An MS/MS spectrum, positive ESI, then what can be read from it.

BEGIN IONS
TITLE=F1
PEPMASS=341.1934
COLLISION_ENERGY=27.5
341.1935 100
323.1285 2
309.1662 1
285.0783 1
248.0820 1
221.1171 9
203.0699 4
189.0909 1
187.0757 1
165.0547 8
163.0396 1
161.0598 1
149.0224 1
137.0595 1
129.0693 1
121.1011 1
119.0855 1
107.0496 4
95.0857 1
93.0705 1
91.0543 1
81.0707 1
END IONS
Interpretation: Fragments with one fitting formula: 121.1011 C9H13+, 119.0855 C9H11+, 107.0496 C7H7O+, 95.0857 C7H11+, 93.0705 C7H9+, 91.0543 C7H7+. Formula: undetermined. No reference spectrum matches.

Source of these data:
Study organism: Artocarpus heterophyllus
Acquired on: Q Exactive
Data set: Reference metabolome of Artocarpus heterophyllus, several tissues, redundant spectra removed
